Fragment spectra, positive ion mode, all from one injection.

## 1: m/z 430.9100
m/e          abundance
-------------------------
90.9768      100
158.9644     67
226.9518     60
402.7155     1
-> Reads as inorganic or metal-containing ion. Confidence 0.80. Eluted at 670 s.

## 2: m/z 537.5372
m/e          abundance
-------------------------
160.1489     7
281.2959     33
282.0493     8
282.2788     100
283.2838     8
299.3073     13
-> Tentatively N-[2-(hexadecanoylamino)ethyl]hexadecanamide, CCCCCCCCCCCCCCCC(=O)NCCNC(=O)CCCCCCCCCCCCCCC or a related isomer (C34H68N2O2, [M+H]+). Class: Fatty Acyls. Confidence 0.68. Eluted at 690 s.
Fragment ions: m/z 281.2959 C18H37N2+ | m/z 282.2788 C18H36NO+ | m/z 299.3073 C18H39N2O+
Possible structures for C34H68N2O2 [M+H]+ (probability): N-[2-(hexadecanoylamino)ethyl]hexadecanamide, CCCCCCCCCCCCCCCC(=O)NCCNC(=O)CCCCCCCCCCCCCCC: 0.68 | none of these: 0.32

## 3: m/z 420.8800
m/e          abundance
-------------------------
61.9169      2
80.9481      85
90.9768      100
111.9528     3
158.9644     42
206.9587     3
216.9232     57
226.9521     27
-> Reads as inorganic or metal-containing ion. Confidence 0.80. Eluted at 705 s.

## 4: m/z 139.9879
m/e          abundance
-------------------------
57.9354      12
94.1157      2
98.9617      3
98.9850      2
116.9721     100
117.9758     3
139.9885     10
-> Reads as inorganic or metal-containing ion. Confidence 0.80. Eluted at 690 s.

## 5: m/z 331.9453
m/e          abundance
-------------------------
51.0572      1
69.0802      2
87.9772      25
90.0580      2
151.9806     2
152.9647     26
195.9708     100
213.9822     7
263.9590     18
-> Reads as inorganic or metal-containing ion. Confidence 0.80. Eluted at 701 s.

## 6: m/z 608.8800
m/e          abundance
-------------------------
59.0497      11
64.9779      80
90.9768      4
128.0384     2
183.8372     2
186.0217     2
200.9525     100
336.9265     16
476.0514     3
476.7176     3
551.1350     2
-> Reads as inorganic or metal-containing ion. Confidence 0.80. Eluted at 703 s.

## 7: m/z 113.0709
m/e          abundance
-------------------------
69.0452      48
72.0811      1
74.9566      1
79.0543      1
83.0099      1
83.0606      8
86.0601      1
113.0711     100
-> Tentatively OCCn1ccnc1 (C5H8N2O, [M+H]+). Class: Azoles. Confidence 0.58. Eluted at 702 s.
Fragment ions: m/z 69.0452 C3H5N2+ | m/z 83.0606 C4H7N2+ | m/z 113.0711 C5H9N2O+ precursor
Possible structures for C5H8N2O [M+H]+ (probability): OCCn1ccnc1: 0.58 | none of these: 0.42

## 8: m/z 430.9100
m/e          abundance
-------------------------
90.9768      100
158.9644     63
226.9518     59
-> Reads as inorganic or metal-containing ion. Confidence 0.80. Eluted at 701 s.

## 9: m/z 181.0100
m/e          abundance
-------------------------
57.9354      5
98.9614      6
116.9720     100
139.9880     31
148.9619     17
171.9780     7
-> Reads as inorganic or metal-containing ion. Confidence 0.80. Eluted at 680 s.

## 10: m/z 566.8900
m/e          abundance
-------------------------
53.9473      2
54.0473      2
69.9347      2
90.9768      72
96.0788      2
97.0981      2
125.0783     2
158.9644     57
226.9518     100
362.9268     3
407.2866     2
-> Reads as inorganic or metal-containing ion. Confidence 0.80. Eluted at 668 s.

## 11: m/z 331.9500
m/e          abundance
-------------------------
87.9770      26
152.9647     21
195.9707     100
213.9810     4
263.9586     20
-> Reads as inorganic or metal-containing ion. Confidence 0.80. Eluted at 670 s.

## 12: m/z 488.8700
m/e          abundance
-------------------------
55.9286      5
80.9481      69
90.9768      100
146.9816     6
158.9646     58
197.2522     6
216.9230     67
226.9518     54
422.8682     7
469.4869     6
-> Reads as inorganic or metal-containing ion. Confidence 0.80. Eluted at 705 s.

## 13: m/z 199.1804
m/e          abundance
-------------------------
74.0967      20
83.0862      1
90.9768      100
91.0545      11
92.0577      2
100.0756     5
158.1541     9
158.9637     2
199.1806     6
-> Tentative composition C11H23N2O+. Much of the strong signal is not assigned to this ion. Eluted at 674 s.

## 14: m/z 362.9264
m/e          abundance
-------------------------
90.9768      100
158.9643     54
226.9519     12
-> Likely salt cluster ion: C5H5O10Na6+. Confidence 0.94. Eluted at 689 s.

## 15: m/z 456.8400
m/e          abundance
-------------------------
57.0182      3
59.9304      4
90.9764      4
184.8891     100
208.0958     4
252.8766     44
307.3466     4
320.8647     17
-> Reads as inorganic or metal-containing ion. Confidence 0.80. Eluted at 704 s.

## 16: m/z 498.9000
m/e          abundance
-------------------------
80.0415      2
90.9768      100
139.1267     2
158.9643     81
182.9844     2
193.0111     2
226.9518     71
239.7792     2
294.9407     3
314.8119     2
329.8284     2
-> Likely salt cluster ion: C7H3O10F6Na6+. Confidence 0.96. Eluted at 680 s.

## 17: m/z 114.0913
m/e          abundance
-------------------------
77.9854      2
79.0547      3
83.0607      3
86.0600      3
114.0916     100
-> Likely formula C6H11NO ([M+H]+, ion C6H12NO+). Confidence 0.91. Eluted at 693 s.
Fragment ions: m/z 79.0547 C6H7+ | m/z 86.0600 C4H8NO+ | m/z 114.0916 C6H12NO+ precursor
Possible structures for C6H11NO [M+H]+ (probability): 1-Ethyl-2-pyrrolidinone, CCN1CCCC1=O: 0.28 | 2-ethenyl-2-methyl-1,3-oxazolidine, C=CC1(C)NCCO1: 0.04 | ethyl N-methylprop-2-enimidate, C=CC(=NC)OCC: 0.03 | none of these: 0.65

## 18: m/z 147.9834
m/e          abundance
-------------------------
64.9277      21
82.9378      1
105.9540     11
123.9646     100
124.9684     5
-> Reads as inorganic or metal-containing ion. Confidence 0.80. Eluted at 663 s.

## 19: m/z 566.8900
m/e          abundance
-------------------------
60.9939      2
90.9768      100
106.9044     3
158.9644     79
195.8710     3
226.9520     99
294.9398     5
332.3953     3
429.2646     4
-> Reads as inorganic or metal-containing ion. Confidence 0.80. Eluted at 699 s.

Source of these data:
Organism or sample type: Rattus norvegicus
MS platform: Q Exactive
Preparation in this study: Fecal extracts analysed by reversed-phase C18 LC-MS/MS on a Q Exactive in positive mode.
Run details: material: feces; treatment: control diet
Dataset: ONR Primary - Rat - fecal
Tags: ONR, Stool, metabolomics, sleep, GNPS
